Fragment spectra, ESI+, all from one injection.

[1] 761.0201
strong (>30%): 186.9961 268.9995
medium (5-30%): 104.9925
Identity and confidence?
Reads as salt cluster ion (C18H27O18Na10+). RT = 2.7 min

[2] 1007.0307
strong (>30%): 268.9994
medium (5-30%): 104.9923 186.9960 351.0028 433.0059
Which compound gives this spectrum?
Reads as salt cluster ion (C24H36O24Na13+). RT = 2.7 min

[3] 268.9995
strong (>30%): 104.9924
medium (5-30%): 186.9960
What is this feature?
Reads as salt cluster ion (C6H9O6Na4+). RT = 2.8 min

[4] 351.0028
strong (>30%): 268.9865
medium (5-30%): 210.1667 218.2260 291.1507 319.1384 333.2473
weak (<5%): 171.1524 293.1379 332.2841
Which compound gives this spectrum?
Reads as salt cluster ion (C8H12O8Na5+). A better scan would help confirm this. RT = 2.9 min

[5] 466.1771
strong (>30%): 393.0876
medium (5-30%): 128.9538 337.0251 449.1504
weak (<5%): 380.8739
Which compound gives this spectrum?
Tentative formulas, best first: C28H24N3O4+, score 0.86. If C28H24N3O4+: main product ions: 449.1504 C28H21N2O4+, 393.0876 C24H13N2O4+. RT = 2.9 min

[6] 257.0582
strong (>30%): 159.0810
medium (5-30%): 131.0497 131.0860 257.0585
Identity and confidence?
Precursor loses H3PO4 to 159.0810. Tentative formulas, best first: C11H14O5P+, score 0.57; C12H14ClO4+, score 0.32; C13H14KO3+, score 0.11. The first would be C11H13O5P as [M+H]+. If C11H14O5P+: assigned ions: 159.0810 C11H11O+, 131.0860 C10H11+, 131.0497 C9H7O+. RT = 3.0 min

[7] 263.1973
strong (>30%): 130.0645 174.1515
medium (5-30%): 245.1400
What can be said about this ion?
Composition C12H27N2O4+; not identified further. A better scan would help confirm this. Some main peaks are unassigned, so the spectrum may be mixed. RT = 3.1 min

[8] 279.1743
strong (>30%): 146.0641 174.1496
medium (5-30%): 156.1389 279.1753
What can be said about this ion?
Tentative formulas, best first: C12H27N2O3S+, score 0.84. The first would be C12H26N2O3S as [M+H]+. If C12H27N2O3S+: fragments: 174.1496 C9H20NO2+, 156.1389 C9H18NO+, 146.0641 C6H12NOS+. RT = 3.1 min

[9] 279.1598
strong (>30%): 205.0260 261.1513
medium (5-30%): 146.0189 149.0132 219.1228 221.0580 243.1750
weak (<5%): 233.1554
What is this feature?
Composition C16H23O4+; not identified further. A better scan would help confirm this. Some main peaks are unassigned, so the spectrum may be mixed. RT = 3.3 min

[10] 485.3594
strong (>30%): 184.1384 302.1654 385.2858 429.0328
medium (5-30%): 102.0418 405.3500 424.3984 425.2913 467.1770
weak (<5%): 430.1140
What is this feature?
Composition C26H49N2O6+; not identified further. A better scan would help confirm this. Some main peaks are unassigned, so the spectrum may be mixed. RT = 3.4 min

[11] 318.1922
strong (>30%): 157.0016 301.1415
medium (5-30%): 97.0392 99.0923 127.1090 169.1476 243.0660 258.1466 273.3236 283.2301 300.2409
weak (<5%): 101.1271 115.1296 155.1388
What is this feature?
Composition C15H28NO6+; not identified further. A better scan would help confirm this. RT = 3.4 min

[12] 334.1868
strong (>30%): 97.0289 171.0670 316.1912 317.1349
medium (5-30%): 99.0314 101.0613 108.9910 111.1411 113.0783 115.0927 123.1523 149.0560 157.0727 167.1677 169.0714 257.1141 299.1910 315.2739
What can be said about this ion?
Composition C15H28NO7+; not identified further. A better scan would help confirm this. Some main peaks are unassigned, so the spectrum may be mixed. RT = 3.6 min

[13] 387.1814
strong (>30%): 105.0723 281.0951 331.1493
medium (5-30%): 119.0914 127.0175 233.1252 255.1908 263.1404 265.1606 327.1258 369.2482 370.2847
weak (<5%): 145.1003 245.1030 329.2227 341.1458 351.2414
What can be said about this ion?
Ion formula probably C22H27O6+. Some main peaks are unassigned, so the spectrum may be mixed. RT = 3.6 min

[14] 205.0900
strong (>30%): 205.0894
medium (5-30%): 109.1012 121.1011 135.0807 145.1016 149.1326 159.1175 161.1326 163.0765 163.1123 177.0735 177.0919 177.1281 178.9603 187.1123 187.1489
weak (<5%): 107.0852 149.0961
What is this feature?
Small ions: 109.1012 C8H13+. RT = 3.6 min

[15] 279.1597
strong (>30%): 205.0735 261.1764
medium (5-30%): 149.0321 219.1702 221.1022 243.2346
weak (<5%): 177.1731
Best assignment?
Composition C16H23O4+; not identified further. A better scan would help confirm this. Some main peaks are unassigned, so the spectrum may be mixed. RT = 3.7 min

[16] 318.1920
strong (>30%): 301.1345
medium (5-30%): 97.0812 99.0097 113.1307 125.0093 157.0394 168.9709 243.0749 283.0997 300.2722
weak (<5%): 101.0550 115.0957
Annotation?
Composition C15H28NO6+; not identified further. A better scan would help confirm this. Some main peaks are unassigned, so the spectrum may be mixed. RT = 3.8 min

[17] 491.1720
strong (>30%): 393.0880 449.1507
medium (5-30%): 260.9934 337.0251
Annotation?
Unknown. RT = 4.0 min

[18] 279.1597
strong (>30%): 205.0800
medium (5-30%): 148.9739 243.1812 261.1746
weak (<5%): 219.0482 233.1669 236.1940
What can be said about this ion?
Composition C16H23O4+; not identified further. A better scan would help confirm this. Some main peaks are unassigned, so the spectrum may be mixed. RT = 4.0 min

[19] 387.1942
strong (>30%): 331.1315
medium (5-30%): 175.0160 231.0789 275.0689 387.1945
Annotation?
Precursor loses C4H8 to 331.1315. Tentative formulas, best first: C19H32O6P+, score 0.56; C24H28NaO3+, score 0.09. If C19H32O6P+: main product ions: 331.1315 C15H24O6P+, 275.0689 C11H16O6P+, 231.0789 C10H16O4P+, 175.0160 C6H8O4P+. RT = 4.2 min

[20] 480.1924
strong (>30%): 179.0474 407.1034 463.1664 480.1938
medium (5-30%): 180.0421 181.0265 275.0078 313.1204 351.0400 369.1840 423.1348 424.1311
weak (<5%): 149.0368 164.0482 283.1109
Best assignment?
Precursor loses NH3 to 463.1664, C4H8 to 424.1311. Tentative formulas, best first: C20H36NO8P2+, score 0.30. RT = 4.3 min

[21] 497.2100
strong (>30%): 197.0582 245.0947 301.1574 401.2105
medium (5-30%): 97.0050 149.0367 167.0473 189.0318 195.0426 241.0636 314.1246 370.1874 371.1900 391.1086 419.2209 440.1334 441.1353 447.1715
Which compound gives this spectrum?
Ion formula probably C21H39O9P2+. RT = 4.3 min.
Assigned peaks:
97.0050 CH6O3P+
149.0367 C5H10O3P+
167.0473 C5H12O4P+
189.0318 C7H10O4P+
195.0426 C6H12O5P+
197.0582 C6H14O5P+
241.0636 C11H14O4P+
245.0947 C11H18O4P+
301.1574 C15H26O4P+
401.2105 C20H34O6P+
447.1715 C20H33O7P2+

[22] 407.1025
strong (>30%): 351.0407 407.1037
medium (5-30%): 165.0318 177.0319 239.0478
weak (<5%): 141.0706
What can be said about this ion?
Ion formula probably C16H25O8P2+. RT = 4.4 min.
Assigned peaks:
141.0706 C11H9+
165.0318 C5H10O4P+
177.0319 C6H10O4P+
239.0478 C11H12O4P+
351.0407 C12H17O8P2+
407.1037 C16H25O8P2+ (precursor)
Possible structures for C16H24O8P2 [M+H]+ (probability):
COP1(=O)OCC2(CO1)COP(=O)(Oc1ccc(C(C)(C)C)cc1)OC2 (in silico) (14%)
not listed (86%)

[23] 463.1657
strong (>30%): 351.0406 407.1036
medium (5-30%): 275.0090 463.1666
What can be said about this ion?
Precursor loses C4H8 to 407.1036. Tentative formulas, best first: C20H33O8P2+, score 0.45; C25H29NaO5P+, score 0.08. RT = 4.4 min

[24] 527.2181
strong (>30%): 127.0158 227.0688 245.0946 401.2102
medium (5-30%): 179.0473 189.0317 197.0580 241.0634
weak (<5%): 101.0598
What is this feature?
C22H41O10P2+; most likely C22H40O10P2 as [M+H]+. No structure assigned. RT = 4.5 min.
Assigned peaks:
101.0598 C5H9O2+
127.0158 C2H8O4P+
179.0473 C6H12O4P+
189.0317 C7H10O4P+
197.0580 C6H14O5P+
227.0688 C7H16O6P+
241.0634 C11H14O4P+
245.0946 C11H18O4P+
401.2102 C20H34O6P+
Possible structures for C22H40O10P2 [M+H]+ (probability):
COP(=O)(OC)OCC(CO)(CO)COP(=O)(OC)Oc1ccc(C(C)(C)C)cc1C(C)(C)C (in silico) (14%)
not listed (86%)

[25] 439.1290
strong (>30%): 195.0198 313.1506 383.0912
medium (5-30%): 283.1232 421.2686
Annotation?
Tentative formulas, best first: C18H23N4O7S+, score 0.27. RT = 4.6 min

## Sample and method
Organism: Homo sapiens
Acquired on: LTQ Velos ETD
Study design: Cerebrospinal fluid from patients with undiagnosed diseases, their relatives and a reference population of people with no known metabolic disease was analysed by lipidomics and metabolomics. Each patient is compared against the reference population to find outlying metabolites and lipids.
Material: cerebrospinal fluid
Clinical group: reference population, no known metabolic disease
Method: LC-MS/MS lipidomics, positive mode
Data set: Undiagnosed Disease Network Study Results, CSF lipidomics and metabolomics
